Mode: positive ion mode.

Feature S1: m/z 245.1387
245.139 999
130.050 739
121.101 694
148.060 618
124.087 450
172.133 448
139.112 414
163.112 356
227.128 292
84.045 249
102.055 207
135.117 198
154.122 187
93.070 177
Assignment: The ion is C12H21O5+. Another ion of the same compound would help confirm this. Eluted at 2.4 min.

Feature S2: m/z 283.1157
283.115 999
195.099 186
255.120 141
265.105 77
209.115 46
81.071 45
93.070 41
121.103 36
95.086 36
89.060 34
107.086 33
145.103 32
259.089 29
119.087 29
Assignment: The ion is C12H20NaO6+. A better scan would help confirm this. Eluted at 2.6 min.

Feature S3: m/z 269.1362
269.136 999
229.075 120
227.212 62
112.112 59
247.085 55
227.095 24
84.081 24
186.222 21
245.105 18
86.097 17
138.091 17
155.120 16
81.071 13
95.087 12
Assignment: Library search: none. Formula: undetermined. By mass alone: 138.091 C8H12NO+, 112.112 C7H14N+, 86.097 C5H12N+, 84.081 C5H10N+, 81.071 C6H9+. Eluted at 2.7 min.

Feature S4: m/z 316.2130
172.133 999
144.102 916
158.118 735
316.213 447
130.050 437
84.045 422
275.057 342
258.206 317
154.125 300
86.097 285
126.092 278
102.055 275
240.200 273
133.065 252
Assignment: Best ion formula, uncertain: C16H30NO5+. A better scan would help confirm this. Eluted at 2.4 min.
Assigned peaks: 84.045 = C4H6NO+; 86.097 = C5H12N+; 102.055 = C4H8NO2+; 126.092 = C7H12NO+; 130.050 = C5H8NO3+; 133.065 = C9H9O+; 144.102 = C7H14NO2+; 158.118 = C8H16NO2+; 172.133 = C9H18NO2+; 258.206 = C14H28NO3+ loss of C2H2O2; 316.213 = C16H30NO5+ precursor

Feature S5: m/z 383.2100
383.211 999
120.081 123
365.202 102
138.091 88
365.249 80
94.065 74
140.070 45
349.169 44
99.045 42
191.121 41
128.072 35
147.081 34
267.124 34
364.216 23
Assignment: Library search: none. Formula: undetermined. By mass alone: 138.091 C8H12NO+, 120.081 C8H10N+, 94.065 C6H8N+. Eluted at 2.7 min.

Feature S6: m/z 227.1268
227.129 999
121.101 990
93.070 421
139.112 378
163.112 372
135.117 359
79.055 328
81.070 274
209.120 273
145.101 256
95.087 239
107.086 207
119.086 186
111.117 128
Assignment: Likely formula C12H18O4 ([M+H]+, ion C12H19O4+). Eluted at 2.4 min.
Assigned peaks: 79.055 = C6H7+; 81.070 = C6H9+; 93.070 = C7H9+; 107.086 = C8H11+; 111.117 = C8H15+; 119.086 = C9H11+; 139.112 = C9H15O+ loss of C3H4O3; 145.101 = C11H13+ loss of CH6O4; 163.112 = C11H15O+ loss of CH2O2 + H2O; 227.129 = C12H19O4+ precursor

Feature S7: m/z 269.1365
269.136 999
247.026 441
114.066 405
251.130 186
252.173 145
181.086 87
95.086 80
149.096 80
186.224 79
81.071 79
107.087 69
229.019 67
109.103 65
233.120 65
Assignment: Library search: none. Formula: undetermined. By mass alone: 114.066 C4H8N3O+, 95.086 C7H11+. Eluted at 2.4 min.

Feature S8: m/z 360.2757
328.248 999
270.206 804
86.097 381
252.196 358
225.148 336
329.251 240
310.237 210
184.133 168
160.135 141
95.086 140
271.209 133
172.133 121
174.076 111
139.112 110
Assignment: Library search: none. Formula: undetermined. By mass alone: 172.133 C9H18NO2+, 139.112 C9H15O+, 95.086 C7H11+, 86.097 C5H12N+. Eluted at 2.6 min.

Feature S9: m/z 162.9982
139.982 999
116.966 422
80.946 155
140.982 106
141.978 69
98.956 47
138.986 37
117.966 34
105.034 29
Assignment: Likely inorganic or metal-containing ion. Eluted at 2.4 min.

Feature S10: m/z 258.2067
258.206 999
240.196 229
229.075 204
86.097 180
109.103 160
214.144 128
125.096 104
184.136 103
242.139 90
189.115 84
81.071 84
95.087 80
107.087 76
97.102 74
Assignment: Best ion formula, uncertain: C14H28NO3+. Eluted at 2.5 min.

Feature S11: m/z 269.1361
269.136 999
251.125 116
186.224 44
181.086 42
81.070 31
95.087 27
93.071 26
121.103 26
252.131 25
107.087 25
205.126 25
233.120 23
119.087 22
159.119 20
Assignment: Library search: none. Formula: undetermined. Precursor loses H2O to 251.125. By mass alone: 81.070 C6H9+. Eluted at 2.5 min.

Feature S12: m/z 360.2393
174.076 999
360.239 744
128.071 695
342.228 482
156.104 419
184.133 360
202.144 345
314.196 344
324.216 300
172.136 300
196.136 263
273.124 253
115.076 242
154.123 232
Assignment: Best ion formula, uncertain: C18H34NO6+. Eluted at 2.4 min.

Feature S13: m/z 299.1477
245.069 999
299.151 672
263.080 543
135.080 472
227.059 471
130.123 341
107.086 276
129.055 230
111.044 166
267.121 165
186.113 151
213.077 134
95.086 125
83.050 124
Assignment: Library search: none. Formula: undetermined. By mass alone: 135.080 C9H11O+, 130.123 C7H16NO+, 129.055 C6H9O3+, 111.044 C6H7O2+, 107.086 C8H11+, 95.086 C7H11+, 83.050 C5H7O+. Eluted at 2.6 min.

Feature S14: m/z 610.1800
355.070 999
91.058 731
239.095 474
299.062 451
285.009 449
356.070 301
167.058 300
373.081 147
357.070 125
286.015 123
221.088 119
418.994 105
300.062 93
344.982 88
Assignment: Likely siloxane background ion. Eluted at 2.5 min.

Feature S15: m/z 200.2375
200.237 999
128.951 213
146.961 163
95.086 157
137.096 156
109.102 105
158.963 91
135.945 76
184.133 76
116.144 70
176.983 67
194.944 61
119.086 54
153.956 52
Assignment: Likely inorganic or metal-containing ion. A better scan would help confirm this. Eluted at 2.4 min.

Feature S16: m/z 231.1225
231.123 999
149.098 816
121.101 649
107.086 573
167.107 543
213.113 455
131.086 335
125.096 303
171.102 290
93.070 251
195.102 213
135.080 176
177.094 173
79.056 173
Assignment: Likely formula C11H18O5 ([M+H]+, ion C11H19O5+). Eluted at 2.4 min.
Assigned peaks: 93.070 = C7H9+; 107.086 = C8H11+; 125.096 = C8H13O+; 131.086 = C10H11+; 135.080 = C9H11O+ loss of C2H8O4; 167.107 = C10H15O2+ loss of CH2O2 + H2O; 171.102 = C9H15O3+ loss of C2H4O2; 195.102 = C11H15O3+ loss of 2 H2O; 213.113 = C11H17O4+ loss of H2O; 231.123 = C11H19O5+ precursor

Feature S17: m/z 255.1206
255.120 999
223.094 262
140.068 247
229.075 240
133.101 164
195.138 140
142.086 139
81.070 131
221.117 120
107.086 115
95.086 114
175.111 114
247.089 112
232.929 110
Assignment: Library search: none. Formula: undetermined. Precursor loses CH4O to 223.094. By mass alone: 95.086 C7H11+, 81.070 C6H9+. Eluted at 2.6 min.

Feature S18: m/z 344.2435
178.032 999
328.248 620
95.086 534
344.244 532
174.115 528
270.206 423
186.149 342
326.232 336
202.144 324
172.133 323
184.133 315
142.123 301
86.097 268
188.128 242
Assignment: Best ion formula, uncertain: C18H34NO5+. Eluted at 2.5 min.
Assigned peaks: 86.097 = C5H12N+; 95.086 = C7H11+; 142.123 = C8H16NO+; 172.133 = C9H18NO2+; 184.133 = C10H18NO2+; 186.149 = C10H20NO2+; 188.128 = C9H18NO3+; 202.144 = C10H20NO3+; 270.206 = C15H28NO3+ loss of C3H6O2; 326.232 = C18H32NO4+ loss of H2O; 344.244 = C18H34NO5+ precursor

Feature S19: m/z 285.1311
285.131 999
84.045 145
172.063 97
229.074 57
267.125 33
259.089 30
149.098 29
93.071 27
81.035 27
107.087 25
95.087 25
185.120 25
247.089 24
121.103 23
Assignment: Best ion formula, uncertain: C12H22NaO6+. Another ion of the same compound would help confirm this. Eluted at 2.4 min.

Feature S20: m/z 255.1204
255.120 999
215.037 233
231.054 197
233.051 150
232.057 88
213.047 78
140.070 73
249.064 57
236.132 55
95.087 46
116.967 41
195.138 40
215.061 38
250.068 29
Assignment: Best ion formula, uncertain: C11H20NaO5+. This spectrum alone may not be enough to confirm it. Eluted at 2.3 min.

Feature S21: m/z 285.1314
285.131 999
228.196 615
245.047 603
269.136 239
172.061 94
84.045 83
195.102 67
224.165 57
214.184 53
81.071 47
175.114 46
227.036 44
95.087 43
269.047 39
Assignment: Best ion formula, uncertain: C12H22NaO6+. Another ion of the same compound would help confirm this. Eluted at 2.7 min.

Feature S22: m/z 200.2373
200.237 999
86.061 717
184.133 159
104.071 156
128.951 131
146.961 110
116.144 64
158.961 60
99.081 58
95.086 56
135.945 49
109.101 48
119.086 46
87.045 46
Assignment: Best ion formula, uncertain: C13H30N+. Some main peaks are unassigned, so the spectrum may be mixed. Eluted at 2.6 min.

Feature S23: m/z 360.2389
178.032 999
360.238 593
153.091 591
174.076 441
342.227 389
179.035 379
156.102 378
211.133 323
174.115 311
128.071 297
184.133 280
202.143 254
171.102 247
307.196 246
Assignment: Best ion formula, uncertain: C18H34NO6+. A better scan would help confirm this. Eluted at 2.6 min.
Assigned peaks: 128.071 = C6H10NO2+; 153.091 = C9H13O2+; 156.102 = C8H14NO2+; 171.102 = C9H15O3+; 174.076 = C7H12NO4+; 184.133 = C10H18NO2+; 202.143 = C10H20NO3+; 211.133 = C12H19O3+; 342.227 = C18H32NO5+ loss of H2O; 360.238 = C18H34NO6+ precursor

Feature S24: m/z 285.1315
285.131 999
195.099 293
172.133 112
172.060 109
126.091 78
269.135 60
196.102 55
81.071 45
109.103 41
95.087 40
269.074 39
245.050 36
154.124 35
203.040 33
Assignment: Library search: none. Formula: undetermined. By mass alone: 126.091 C7H12NO+. Eluted at 2.6 min.

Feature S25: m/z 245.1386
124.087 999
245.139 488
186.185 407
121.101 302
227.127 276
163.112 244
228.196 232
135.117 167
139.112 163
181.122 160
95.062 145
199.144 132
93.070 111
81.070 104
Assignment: The ion is C12H21O5+. Another ion of the same compound would help confirm this. Eluted at 2.4 min.

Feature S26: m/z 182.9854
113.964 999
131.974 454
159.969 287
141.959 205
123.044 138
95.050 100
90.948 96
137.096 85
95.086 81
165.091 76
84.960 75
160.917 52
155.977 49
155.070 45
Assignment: Probably not a sample metabolite as such: iron adduct ion, FeC5H7N2O2+. A better scan would help confirm this. Eluted at 2.5 min.

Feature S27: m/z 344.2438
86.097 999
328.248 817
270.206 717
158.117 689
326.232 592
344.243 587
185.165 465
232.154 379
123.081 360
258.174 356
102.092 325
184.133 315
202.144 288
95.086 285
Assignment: Best ion formula, uncertain: C18H34NO5+. Eluted at 2.5 min.
Assigned peaks: 86.097 = C5H12N+; 95.086 = C7H11+; 102.092 = C5H12NO+; 123.081 = C8H11O+; 158.117 = C8H16NO2+; 184.133 = C10H18NO2+; 202.144 = C10H20NO3+; 232.154 = C11H22NO4+; 270.206 = C15H28NO3+ loss of C3H6O2; 326.232 = C18H32NO4+ loss of H2O; 344.243 = C18H34NO5+ precursor

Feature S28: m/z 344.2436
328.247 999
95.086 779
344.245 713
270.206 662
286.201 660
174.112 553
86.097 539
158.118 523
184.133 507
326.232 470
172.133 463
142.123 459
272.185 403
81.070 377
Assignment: Best ion formula, uncertain: C18H34NO5+. Eluted at 2.6 min.
Assigned peaks: 81.070 = C6H9+; 86.097 = C5H12N+; 95.086 = C7H11+; 142.123 = C8H16NO+; 158.118 = C8H16NO2+; 172.133 = C9H18NO2+; 174.112 = C8H16NO3+; 184.133 = C10H18NO2+; 270.206 = C15H28NO3+ loss of C3H6O2; 272.185 = C14H26NO4+ loss of C4H8O; 286.201 = C15H28NO4+ loss of C3H6O; 326.232 = C18H32NO4+ loss of H2O; 344.245 = C18H34NO5+ precursor

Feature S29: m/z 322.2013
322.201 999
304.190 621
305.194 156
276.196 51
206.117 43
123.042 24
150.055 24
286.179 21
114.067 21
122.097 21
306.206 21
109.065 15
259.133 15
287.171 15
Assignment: Likely formula C18H27NO4 ([M+H]+, ion C18H28NO4+). Eluted at 2.6 min.
Ranked candidates for C18H27NO4 [M+H]+: 7-[5-[(E)-3-oxooct-1-enyl]-1,3-oxazol-4-yl]heptanoic acid, CCCCCC(=O)C=Cc1ocnc1CCCCCCC(=O)O: 0.05; 4-(10-carboxydecylamino)benzoic acid, O=C(O)CCCCCCCCCCNc1ccc(C(=O)O)cc1: 0.05; other: 0.90
Assigned peaks: 206.117 = C12H16NO2+; 276.196 = C17H26NO2+ loss of CH2O2; 304.190 = C18H26NO3+ loss of H2O; 322.201 = C18H28NO4+ precursor

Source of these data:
Source given for the study: Homo sapiens
MS platform: Q Exactive
Preparation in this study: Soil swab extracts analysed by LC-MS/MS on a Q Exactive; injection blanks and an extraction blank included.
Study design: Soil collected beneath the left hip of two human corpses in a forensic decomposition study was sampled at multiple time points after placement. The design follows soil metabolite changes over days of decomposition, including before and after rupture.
This injection: material: soil beneath corpse left hip; time: 16 days since placement; setting: pine forest; treatment: corpse decomposition; health: post rupture
Study: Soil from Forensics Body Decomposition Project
Tags: Corpse, Swab, Decomposition
